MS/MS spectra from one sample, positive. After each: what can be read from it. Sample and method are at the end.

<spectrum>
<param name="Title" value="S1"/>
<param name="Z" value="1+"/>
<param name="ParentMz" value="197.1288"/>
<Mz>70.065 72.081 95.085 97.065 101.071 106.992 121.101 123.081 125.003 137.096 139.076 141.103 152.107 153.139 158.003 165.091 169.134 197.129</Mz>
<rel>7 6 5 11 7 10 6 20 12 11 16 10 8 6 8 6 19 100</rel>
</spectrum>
Best ion formula, uncertain: C10H17N2O2+. Possibly formed in the source. Retention time: 2.9 min.
Peaks: 70.065 C4H8N+; 72.081 C4H10N+; 95.085 C7H11+; 97.065 C6H9O+; 101.071 C4H9N2O+; 121.101 C9H13+; 123.081 C8H11O+; 137.096 C9H13O+; 139.076 C8H11O2+; 141.103 C7H13N2O+; 152.107 C9H14NO+; 153.139 C9H17N2+; 169.134 C9H17N2O+; 197.129 precursor

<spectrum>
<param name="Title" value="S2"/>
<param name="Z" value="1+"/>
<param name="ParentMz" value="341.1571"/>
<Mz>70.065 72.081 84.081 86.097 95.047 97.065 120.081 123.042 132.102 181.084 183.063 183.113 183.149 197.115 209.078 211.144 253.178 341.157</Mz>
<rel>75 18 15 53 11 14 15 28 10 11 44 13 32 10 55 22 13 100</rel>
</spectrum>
Low-mass fragments fit 132.102 C6H14NO2+, 120.081 C8H10N+, 97.065 C6H9O+, 86.097 C5H12N+, 84.081 C5H10N+, 72.081 C4H10N+, 70.065 C4H8N+. Often a marker: 120.081 (phenylalanine immonium), 86.097 (leucine or isoleucine immonium), 84.081 (lysine or pipecolate immonium); isomers are possible. Retention time: 2.9 min.

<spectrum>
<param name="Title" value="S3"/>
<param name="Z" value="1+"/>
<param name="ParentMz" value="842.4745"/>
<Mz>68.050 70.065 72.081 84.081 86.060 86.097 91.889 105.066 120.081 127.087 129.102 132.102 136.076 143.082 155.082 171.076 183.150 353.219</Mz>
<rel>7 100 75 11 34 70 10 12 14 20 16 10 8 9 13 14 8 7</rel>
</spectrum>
Low-mass fragments fit 171.076 C7H11N2O3+, 155.082 C7H11N2O2+, 143.082 C6H11N2O2+, 136.076 C8H10NO+, 132.102 C6H14NO2+, 129.102 C6H13N2O+, 127.087 C6H11N2O+, 120.081 C8H10N+, 105.066 C3H9N2O2+, 86.097 C5H12N+, 86.060 C4H8NO+, 84.081 C5H10N+, 72.081 C4H10N+, 70.065 C4H8N+, 68.050 C4H6N+. Often a marker: 86.097 (leucine or isoleucine immonium), 70.065 (proline immonium); isomers are possible. Retention time: 2.9 min.

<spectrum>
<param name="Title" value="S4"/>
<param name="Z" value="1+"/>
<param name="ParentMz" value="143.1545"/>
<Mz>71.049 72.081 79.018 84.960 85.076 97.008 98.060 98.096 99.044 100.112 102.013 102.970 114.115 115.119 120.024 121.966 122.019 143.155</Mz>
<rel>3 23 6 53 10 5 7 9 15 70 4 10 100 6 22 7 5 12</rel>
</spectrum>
Likely formula C8H18N2 ([M+H]+, ion C8H19N2+). Retention time: 3.0 min.
Peaks: 72.081 C4H10N+; 85.076 C4H9N2+; 98.096 C6H12N+; 100.112 C6H14N+; 143.155 precursor

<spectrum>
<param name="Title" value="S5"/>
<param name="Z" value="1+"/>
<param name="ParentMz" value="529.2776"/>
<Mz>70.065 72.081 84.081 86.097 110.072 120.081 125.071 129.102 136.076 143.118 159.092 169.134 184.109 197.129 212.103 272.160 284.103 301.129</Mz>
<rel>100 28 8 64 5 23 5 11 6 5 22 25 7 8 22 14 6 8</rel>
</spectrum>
Likely formula C23H40N6O6S ([M+H]+, ion C23H41N6O6S+). A better scan would help confirm this. Retention time: 3.0 min.
Candidates for C23H40N6O6S [M+H]+, with the chance of each: CSCCC(NC(=O)C1CCCN1C(=O)C(CCCCN)NC(=O)CNC(=O)C1CCCN1)C(=O)O (in silico): 0.12; something else: 0.88
Peaks: 70.065 C4H8N+; 72.081 C4H10N+; 84.081 C5H10N+; 86.097 C5H12N+; 110.072 C5H8N3+; 120.081 C8H10N+; 125.071 C6H9N2O+; 129.102 C6H13N2O+; 136.076 C8H10NO+; 143.118 C7H15N2O+; 159.092 C10H11N2+; 169.134 C9H17N2O+; 184.109 C8H14N3O2+; 197.129 C10H17N2O2+; 212.103 C9H14N3O3+; 272.160 C12H22N3O4+; 301.129 C7H21N6O5S+

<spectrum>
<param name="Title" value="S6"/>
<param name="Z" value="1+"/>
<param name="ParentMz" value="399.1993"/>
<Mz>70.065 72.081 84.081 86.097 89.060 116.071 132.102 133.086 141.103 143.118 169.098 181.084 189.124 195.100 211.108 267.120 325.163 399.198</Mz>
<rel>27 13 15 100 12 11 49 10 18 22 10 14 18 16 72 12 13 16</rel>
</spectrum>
Low-mass fragments fit 169.098 C8H13N2O2+, 143.118 C7H15N2O+, 141.103 C7H13N2O+, 133.086 C6H13O3+, 132.102 C6H14NO2+, 116.071 C5H10NO2+, 89.060 C4H9O2+, 86.097 C5H12N+, 84.081 C5H10N+, 72.081 C4H10N+, 70.065 C4H8N+. Often a marker: 86.097 (leucine or isoleucine immonium), 70.065 (proline immonium); isomers are possible. Formula candidates: C16H27N6O6+ (score 0.17, explains 100%). Retention time: 3.0 min.

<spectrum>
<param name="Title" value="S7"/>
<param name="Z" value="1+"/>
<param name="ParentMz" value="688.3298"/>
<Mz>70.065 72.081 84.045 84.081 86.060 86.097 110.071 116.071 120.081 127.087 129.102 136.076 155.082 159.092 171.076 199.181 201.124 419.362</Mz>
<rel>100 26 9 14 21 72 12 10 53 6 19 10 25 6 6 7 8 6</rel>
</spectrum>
Low-mass fragments fit 171.076 C7H11N2O3+, 159.092 C10H11N2+, 155.082 C7H11N2O2+, 136.076 C8H10NO+, 129.102 C6H13N2O+, 127.087 C6H11N2O+, 120.081 C8H10N+, 116.071 C5H10NO2+, 110.071 C5H8N3+, 86.097 C5H12N+, 86.060 C4H8NO+, 84.081 C5H10N+, 84.045 C4H6NO+, 72.081 C4H10N+, 70.065 C4H8N+. Often a marker: 120.081 (phenylalanine immonium), 86.097 (leucine or isoleucine immonium), 70.065 (proline immonium); isomers are possible. Retention time: 3.0 min.

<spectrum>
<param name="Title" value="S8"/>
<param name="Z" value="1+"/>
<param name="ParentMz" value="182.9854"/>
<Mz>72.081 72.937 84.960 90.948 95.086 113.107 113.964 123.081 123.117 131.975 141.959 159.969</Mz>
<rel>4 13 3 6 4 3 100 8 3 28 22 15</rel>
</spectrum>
Reads as inorganic or metal-containing ion. Retention time: 3.0 min.

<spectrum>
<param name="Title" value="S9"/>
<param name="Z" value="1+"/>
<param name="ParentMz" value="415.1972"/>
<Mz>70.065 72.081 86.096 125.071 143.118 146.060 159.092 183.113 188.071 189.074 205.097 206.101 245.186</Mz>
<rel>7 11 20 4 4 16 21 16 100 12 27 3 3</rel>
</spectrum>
Likely formula C21H26N4O5 ([M+H]+, ion C21H27N4O5+). Likely class: Carboxylic acids and derivatives. Retention time: 3.0 min.
Candidates for C21H26N4O5 [M+H]+, with the chance of each: CC(C)C(NC(=O)C1CCC(=O)N1)C(=O)NC(Cc1c[nH]c2ccccc12)C(=O)O (in silico): 0.14; something else: 0.86
Peaks: 70.065 C4H8N+; 72.081 C4H10N+; 86.096 C5H12N+; 143.118 C7H15N2O+; 146.060 C9H8NO+; 159.092 C10H11N2+; 183.113 C9H15N2O2+; 188.071 C11H10NO2+; 205.097 C11H13N2O2+

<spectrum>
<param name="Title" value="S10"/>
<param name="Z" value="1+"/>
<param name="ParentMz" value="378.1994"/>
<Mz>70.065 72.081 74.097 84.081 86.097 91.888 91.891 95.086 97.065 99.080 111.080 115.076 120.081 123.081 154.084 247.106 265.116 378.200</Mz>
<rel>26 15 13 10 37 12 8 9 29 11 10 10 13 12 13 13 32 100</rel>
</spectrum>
Likely formula C17H29N3O5 ([M+Na]+, ion C17H29N3NaO5+). A better scan would help confirm this. Retention time: 3.0 min.
Peaks: 70.065 C4H8N+; 72.081 C4H10N+; 74.097 C4H12N+; 84.081 C5H10N+; 86.097 C5H12N+; 95.086 C7H11+; 97.065 C6H9O+; 99.080 C6H11O+; 111.080 C7H11O+; 115.076 C6H11O2+; 120.081 C8H10N+; 123.081 C8H11O+; 154.084 C6H13NNaO2+; 247.106 C11H16N2NaO3+; 265.116 C11H18N2NaO4+; 378.200 precursor

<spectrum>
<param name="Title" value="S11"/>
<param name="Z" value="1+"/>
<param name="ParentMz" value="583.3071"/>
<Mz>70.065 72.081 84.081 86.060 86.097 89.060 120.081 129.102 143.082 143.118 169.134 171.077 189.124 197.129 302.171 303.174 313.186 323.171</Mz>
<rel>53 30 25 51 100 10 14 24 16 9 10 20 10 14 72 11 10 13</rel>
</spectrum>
Likely formula C26H42N6O9 ([M+H]+, ion C26H43N6O9+). Retention time: 3.0 min.
Peaks: 70.065 C4H8N+; 72.081 C4H10N+; 84.081 C5H10N+; 86.060 C4H8NO+; 86.097 C5H12N+; 89.060 C4H9O2+; 120.081 C8H10N+; 129.102 C6H13N2O+; 143.082 C6H11N2O2+; 143.118 C7H15N2O+; 169.134 C9H17N2O+; 171.077 C7H11N2O3+; 189.124 C8H17N2O3+; 197.129 C10H17N2O2+; 302.171 C13H24N3O5+; 313.186 C13H29O8+

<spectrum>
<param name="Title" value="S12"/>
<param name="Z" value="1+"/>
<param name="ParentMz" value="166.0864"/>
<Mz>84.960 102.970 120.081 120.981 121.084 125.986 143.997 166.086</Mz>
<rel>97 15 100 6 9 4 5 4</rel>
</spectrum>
Tentatively Phenylalanine, NC(Cc1ccccc1)C(=O)O (C9H11NO2, [M+H]+). Much of the strong signal is not assigned to this ion. Retention time: 3.0 min.

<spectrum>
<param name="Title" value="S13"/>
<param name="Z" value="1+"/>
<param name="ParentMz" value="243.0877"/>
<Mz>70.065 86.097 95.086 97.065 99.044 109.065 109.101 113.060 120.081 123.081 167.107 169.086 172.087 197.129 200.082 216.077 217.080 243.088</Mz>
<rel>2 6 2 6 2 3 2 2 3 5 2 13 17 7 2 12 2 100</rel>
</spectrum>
[M+H]+ of C12H10N4O2; probably lumichrome, Cc1cc2nc3[nH]c(=O)[nH]c(=O)c3nc2cc1C or a near isomer. Retention time: 3.0 min.

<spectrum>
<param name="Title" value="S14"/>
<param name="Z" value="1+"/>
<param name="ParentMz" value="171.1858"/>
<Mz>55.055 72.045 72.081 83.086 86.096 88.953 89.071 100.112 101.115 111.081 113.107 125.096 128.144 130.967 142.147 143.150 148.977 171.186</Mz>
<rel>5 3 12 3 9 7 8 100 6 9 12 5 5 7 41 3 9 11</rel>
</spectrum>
Likely formula C10H22N2 ([M+H]+, ion C10H23N2+). Retention time: 3.0 min.
Candidates for C10H22N2 [M+H]+, with the chance of each: N,N,N',N'-tetraethylethene-1,2-diamine, CCN(C=CN(CC)CC)CC: 0.17; something else: 0.83
Peaks: 55.055 C4H7+; 72.081 C4H10N+; 86.096 C5H12N+; 100.112 C6H14N+; 113.107 C6H13N2+; 128.144 C8H18N+; 171.186 precursor

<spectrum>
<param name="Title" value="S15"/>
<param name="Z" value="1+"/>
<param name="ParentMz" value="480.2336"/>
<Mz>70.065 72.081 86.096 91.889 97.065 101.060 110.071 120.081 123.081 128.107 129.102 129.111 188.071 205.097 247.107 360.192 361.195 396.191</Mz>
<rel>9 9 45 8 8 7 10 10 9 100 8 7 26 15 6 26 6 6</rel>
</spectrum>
Likely formula C23H33N3O8 ([M+H]+, ion C23H34N3O8+). Retention time: 3.0 min.
Peaks: 70.065 C4H8N+; 72.081 C4H10N+; 86.096 C5H12N+; 97.065 C6H9O+; 101.060 C5H9O2+; 110.071 C5H8N3+; 120.081 C8H10N+; 123.081 C8H11O+; 128.107 C7H14NO+; 129.102 C6H13N2O+; 188.071 C11H10NO2+; 205.097 C11H13N2O2+; 247.107 C13H15N2O3+; 360.192 C19H26N3O4+; 396.191 C22H26N3O4+

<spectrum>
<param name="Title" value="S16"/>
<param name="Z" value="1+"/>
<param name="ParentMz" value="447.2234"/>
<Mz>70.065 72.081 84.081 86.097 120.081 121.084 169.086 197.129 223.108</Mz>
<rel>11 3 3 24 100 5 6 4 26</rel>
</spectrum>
Likely formula C22H30N4O6 ([M+H]+, ion C22H31N4O6+). Retention time: 3.1 min.
Peaks: 70.065 C4H8N+; 86.097 C5H12N+; 120.081 C8H10N+; 169.086 C9H13O3+; 223.108 C11H15N2O3+

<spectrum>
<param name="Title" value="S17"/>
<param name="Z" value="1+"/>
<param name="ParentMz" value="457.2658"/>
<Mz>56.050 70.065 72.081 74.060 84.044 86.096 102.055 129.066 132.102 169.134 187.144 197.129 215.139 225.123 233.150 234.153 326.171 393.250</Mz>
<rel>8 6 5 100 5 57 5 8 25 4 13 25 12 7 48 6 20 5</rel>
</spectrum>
Likely formula C21H36N4O7 ([M+H]+, ion C21H37N4O7+). Retention time: 3.1 min.
Peaks: 56.050 C3H6N+; 70.065 C4H8N+; 72.081 C4H10N+; 74.060 C3H8NO+; 84.044 C4H6NO+; 86.096 C5H12N+; 102.055 C4H8NO2+; 129.066 C5H9N2O2+; 132.102 C6H14NO2+; 169.134 C9H17N2O+; 187.144 C9H19N2O2+; 197.129 C10H17N2O2+; 215.139 C10H19N2O3+; 225.123 C11H17N2O3+; 233.150 C10H21N2O4+; 326.171 C15H24N3O5+; 393.250 C20H33N4O4+

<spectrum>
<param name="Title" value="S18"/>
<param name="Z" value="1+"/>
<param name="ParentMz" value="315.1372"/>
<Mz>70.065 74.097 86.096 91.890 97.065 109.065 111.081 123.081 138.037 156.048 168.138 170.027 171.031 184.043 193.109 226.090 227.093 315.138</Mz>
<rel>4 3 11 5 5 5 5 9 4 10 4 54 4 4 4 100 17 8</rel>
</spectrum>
Low-mass fragments fit 123.081 C8H11O+, 109.065 C7H9O+, 97.065 C6H9O+, 86.096 C5H12N+. Formula candidates: C14H23N2O4S+ (score 0.40, explains 83%). Retention time: 3.1 min.

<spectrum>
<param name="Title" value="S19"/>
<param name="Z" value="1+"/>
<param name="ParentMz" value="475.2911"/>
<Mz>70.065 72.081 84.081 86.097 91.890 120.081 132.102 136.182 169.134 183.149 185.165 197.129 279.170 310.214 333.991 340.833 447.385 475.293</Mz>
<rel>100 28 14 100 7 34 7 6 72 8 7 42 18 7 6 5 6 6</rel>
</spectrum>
Likely formula C25H38N4O5 ([M+H]+, ion C25H39N4O5+). A better scan would help confirm this. Retention time: 3.1 min.
Candidates for C25H38N4O5 [M+H]+, with the chance of each: CCC(C)C(NC(=O)C1CCCN1C(=O)C(Cc1ccccc1)NC(=O)C(N)C(C)C)C(=O)O (in silico): 0.11; CC(C)CC(NC(=O)C1CCCN1C(=O)C(Cc1ccccc1)NC(=O)C(N)C(C)C)C(=O)O (in silico): 0.04; something else: 0.85
Peaks: 70.065 C4H8N+; 72.081 C4H10N+; 84.081 C5H10N+; 86.097 C5H12N+; 120.081 C8H10N+; 132.102 C6H14NO2+; 169.134 C9H17N2O+; 183.149 C10H19N2O+; 185.165 C10H21N2O+; 197.129 C10H17N2O2+; 279.170 C15H23N2O3+; 310.214 C16H28N3O3+; 475.293 precursor

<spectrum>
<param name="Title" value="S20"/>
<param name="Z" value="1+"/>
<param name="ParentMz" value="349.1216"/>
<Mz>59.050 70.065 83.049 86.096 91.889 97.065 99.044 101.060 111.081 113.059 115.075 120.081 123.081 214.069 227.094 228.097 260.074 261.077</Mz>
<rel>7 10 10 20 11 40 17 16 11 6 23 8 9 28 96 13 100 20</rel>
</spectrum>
Formula candidates: C17H21N2O4S+ (score 0.79, explains 91%). If right, neutral C17H20N2O4S, [M+H]+. If C17H21N2O4S+: assigned ions: 260.074 C14H14NO2S+, 214.069 C13H12NS+, 123.081 C8H11O+, 120.081 C8H10N+, 115.075 C6H11O2+, 113.059 C6H9O2+, 111.081 C7H11O+, 101.060 C5H9O2+, 99.044 C5H7O2+, 97.065 C6H9O+, 86.096 C5H12N+, 83.049 C5H7O+, 70.065 C4H8N+, 59.050 C3H7O+. Retention time: 3.1 min.

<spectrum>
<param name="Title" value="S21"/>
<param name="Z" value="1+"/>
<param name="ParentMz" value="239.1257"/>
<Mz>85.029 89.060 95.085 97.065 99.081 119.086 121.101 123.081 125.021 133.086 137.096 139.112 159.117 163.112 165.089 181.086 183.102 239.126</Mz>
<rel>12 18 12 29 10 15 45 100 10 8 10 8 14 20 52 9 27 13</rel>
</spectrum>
Best ion formula, uncertain: C11H20NaO4+. The call may need more than this one scan. Retention time: 3.1 min.
Peaks: 85.029 C4H5O2+; 89.060 C4H9O2+; 95.085 C7H11+; 97.065 C6H9O+; 99.081 C6H11O+; 119.086 C9H11+; 121.101 C9H13+; 123.081 C8H11O+; 125.021 C4H6NaO3+; 133.086 C6H13O3+; 137.096 C9H13O+; 139.112 C9H15O+; 163.112 C11H15O+; 165.089 C8H14NaO2+; 183.102 C10H15O3+; 239.126 precursor

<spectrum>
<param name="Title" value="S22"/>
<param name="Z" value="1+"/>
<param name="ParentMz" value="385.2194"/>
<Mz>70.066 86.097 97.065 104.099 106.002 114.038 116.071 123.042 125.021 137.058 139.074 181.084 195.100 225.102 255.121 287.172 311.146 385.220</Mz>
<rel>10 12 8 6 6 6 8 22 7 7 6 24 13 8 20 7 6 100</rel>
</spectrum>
Low-mass fragments fit 116.071 C5H10NO2+, 86.097 C5H12N+, 70.066 C4H8N+. Often a marker: 86.097 (leucine or isoleucine immonium), 70.066 (proline immonium); isomers are possible. Retention time: 3.1 min.

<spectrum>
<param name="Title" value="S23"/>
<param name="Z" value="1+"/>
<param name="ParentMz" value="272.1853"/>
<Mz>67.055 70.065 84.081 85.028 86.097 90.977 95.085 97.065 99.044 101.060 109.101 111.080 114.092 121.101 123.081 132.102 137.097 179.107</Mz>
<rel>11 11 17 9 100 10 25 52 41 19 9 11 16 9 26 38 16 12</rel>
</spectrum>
Best ion formula, uncertain: C14H26NO4+. A better scan would help confirm this. Retention time: 3.1 min.
Peaks: 67.055 C5H7+; 85.028 C4H5O2+; 95.085 C7H11+; 97.065 C6H9O+; 99.044 C5H7O2+; 101.060 C5H9O2+; 109.101 C8H13+; 111.080 C7H11O+; 121.101 C9H13+; 123.081 C8H11O+; 137.097 C9H13O+; 179.107 C11H15O2+

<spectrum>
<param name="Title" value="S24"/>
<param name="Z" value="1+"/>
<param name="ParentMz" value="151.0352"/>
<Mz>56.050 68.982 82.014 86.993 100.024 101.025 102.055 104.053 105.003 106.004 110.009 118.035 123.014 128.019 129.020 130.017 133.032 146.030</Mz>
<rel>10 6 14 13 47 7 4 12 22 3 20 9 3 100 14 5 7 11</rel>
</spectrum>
Probably not a sample metabolite as such: magnesium adduct ion, MgC5H7N2O2+. Retention time: 3.1 min.

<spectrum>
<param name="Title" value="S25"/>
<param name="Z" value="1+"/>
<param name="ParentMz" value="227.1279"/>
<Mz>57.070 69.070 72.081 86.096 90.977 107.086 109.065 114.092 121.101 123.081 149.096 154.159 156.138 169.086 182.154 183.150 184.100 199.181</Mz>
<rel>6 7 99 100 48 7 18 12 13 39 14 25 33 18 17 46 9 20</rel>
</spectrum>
Low-mass fragments fit 149.096 C10H13O+, 123.081 C8H11O+, 121.101 C9H13+, 109.065 C7H9O+, 107.086 C8H11+, 86.096 C5H12N+, 72.081 C4H10N+, 69.070 C5H9+, 57.070 C4H9+. Often a marker: 86.096 (leucine or isoleucine immonium); isomers are possible. Retention time: 3.1 min.

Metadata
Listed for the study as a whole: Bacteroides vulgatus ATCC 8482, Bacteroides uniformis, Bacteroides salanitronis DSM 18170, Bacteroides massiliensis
Acquired on: Q Exactive
Preparation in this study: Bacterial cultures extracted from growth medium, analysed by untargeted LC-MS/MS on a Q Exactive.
Material: bacterial culture
Treatment: bile acids added
Time: 72 h
Strain: G000219275 | Acinetobacter lwoffii AO35
Dataset: In vitro cultured bacteria with or with bile salts
Repository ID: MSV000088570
